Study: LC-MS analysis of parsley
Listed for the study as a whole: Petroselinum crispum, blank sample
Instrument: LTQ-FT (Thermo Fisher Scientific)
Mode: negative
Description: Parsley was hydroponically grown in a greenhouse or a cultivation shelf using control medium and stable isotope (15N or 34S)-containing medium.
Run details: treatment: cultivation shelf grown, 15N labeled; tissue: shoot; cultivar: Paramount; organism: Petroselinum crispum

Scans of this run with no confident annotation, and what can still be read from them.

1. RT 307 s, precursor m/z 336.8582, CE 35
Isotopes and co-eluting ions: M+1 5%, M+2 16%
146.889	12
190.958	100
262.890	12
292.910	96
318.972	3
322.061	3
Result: Likely inorganic or metal-containing ion. Estimated probability 0.65.

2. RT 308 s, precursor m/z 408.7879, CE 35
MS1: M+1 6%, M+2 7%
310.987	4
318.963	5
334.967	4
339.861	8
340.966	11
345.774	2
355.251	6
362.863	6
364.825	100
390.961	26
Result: Likely inorganic or metal-containing ion. Estimated probability 0.65.

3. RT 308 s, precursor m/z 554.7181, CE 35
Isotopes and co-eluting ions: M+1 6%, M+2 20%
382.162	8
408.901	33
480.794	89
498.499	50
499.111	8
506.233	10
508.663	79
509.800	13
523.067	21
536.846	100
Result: Likely inorganic or metal-containing ion. Estimated probability 0.65.

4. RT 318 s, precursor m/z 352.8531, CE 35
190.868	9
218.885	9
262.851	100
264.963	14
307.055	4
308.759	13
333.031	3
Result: Likely inorganic or metal-containing ion. A better scan would help confirm this. Estimated probability 0.78.

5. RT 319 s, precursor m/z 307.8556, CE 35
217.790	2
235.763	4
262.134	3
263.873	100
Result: Tentative composition C7H4Br2NO3-. Much of the strong signal is not assigned to this ion.

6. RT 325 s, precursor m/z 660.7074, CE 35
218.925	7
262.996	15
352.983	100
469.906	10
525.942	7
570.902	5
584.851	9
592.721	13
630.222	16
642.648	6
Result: Likely inorganic or metal-containing ion. Estimated probability 0.65.

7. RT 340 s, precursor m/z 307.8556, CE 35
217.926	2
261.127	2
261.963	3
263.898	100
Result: Likely inorganic or metal-containing ion. Estimated probability 0.65.

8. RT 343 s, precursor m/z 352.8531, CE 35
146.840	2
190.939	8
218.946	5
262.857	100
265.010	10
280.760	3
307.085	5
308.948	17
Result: Likely inorganic or metal-containing ion. Estimated probability 0.65.

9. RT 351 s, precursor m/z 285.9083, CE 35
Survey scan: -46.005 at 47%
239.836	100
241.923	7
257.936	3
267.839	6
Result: Likely inorganic or metal-containing ion. Estimated probability 0.65.

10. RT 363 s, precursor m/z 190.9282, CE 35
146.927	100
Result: Likely inorganic or metal-containing ion. A better scan would help confirm this. Estimated probability 0.78.

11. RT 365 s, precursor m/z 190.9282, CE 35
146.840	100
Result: Likely inorganic or metal-containing ion. A better scan would help confirm this. Estimated probability 0.78.

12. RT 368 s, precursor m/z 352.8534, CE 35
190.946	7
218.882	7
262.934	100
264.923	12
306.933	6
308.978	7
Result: Likely inorganic or metal-containing ion. A better scan would help confirm this. Estimated probability 0.78.

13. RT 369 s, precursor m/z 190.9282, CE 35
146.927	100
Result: Likely inorganic or metal-containing ion. A better scan would help confirm this. Estimated probability 0.78.

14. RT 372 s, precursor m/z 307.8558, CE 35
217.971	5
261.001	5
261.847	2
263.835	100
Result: Likely inorganic or metal-containing ion. Estimated probability 0.65.

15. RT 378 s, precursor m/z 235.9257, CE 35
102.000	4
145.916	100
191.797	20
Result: Likely inorganic or metal-containing ion. Estimated probability 0.65.

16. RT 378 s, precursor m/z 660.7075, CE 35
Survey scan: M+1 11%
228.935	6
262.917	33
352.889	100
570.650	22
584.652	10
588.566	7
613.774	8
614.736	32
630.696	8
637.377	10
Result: Likely inorganic or metal-containing ion. Estimated probability 0.65.

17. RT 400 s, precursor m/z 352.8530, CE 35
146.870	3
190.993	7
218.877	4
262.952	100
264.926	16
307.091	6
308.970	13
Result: Likely inorganic or metal-containing ion. Estimated probability 0.65.

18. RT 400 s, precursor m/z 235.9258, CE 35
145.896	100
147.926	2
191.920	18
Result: Likely inorganic or metal-containing ion. Estimated probability 0.65.

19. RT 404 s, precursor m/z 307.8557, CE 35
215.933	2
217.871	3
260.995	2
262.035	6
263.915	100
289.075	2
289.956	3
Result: Likely inorganic or metal-containing ion. Estimated probability 0.65.

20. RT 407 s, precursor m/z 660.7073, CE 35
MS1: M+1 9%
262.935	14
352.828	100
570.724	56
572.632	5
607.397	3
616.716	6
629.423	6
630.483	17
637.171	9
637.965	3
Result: Likely inorganic or metal-containing ion. Estimated probability 0.65.

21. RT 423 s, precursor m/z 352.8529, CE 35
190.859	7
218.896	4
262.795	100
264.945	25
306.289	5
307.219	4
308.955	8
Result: Likely inorganic or metal-containing ion. Estimated probability 0.65.

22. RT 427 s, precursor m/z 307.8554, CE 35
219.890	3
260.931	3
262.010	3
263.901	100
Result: Likely inorganic or metal-containing ion. Estimated probability 0.65.

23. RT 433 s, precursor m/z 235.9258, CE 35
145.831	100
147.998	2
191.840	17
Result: Likely inorganic or metal-containing ion. Estimated probability 0.65.

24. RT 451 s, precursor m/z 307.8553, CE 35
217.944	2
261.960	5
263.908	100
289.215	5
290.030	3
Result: Likely inorganic or metal-containing ion. Estimated probability 0.65.

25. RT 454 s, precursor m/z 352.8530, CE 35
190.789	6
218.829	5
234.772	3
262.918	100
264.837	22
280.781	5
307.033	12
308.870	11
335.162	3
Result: Likely inorganic or metal-containing ion. Estimated probability 0.65.

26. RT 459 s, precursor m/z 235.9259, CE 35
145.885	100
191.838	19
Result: Likely inorganic or metal-containing ion. A better scan would help confirm this. Estimated probability 0.78.

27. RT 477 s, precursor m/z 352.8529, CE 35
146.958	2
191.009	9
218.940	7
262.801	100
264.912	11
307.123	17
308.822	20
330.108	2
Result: Likely inorganic or metal-containing ion. Estimated probability 0.65.

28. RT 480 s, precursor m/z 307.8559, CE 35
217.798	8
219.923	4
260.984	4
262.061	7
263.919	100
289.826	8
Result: Likely inorganic or metal-containing ion. Estimated probability 0.65.

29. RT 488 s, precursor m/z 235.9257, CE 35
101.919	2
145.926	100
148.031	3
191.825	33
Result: Likely inorganic or metal-containing ion. Estimated probability 0.65.

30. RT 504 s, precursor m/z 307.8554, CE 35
217.940	3
245.860	2
261.160	5
262.121	9
263.867	100	C6H4Br2NO-
Result: Tentative composition C7H4Br2NO3-. Estimated probability 0.79.
Chance of each structure for C7H5Br2NO3 [M-H]-: 2-amino-4,6-dibromo-3-hydroxybenzoic acid, Nc1c(O)c(Br)cc(Br)c1C(=O)O: 0.22; 4-amino-3,5-dibromo-2-hydroxybenzoic acid, Nc1c(Br)cc(C(=O)O)c(O)c1Br: 0.04; none of these: 0.74

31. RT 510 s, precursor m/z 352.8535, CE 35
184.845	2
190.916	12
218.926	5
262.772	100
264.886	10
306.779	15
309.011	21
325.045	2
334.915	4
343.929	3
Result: Likely inorganic or metal-containing ion. Estimated probability 0.65.

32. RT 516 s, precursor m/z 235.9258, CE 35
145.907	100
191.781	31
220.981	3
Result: Likely inorganic or metal-containing ion. Estimated probability 0.65.

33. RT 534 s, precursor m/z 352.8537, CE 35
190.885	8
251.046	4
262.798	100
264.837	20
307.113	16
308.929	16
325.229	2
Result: Likely inorganic or metal-containing ion. Estimated probability 0.65.

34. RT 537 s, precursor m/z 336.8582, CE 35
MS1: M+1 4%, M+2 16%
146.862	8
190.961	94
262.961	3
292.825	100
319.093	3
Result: Likely inorganic or metal-containing ion. Estimated probability 0.65.
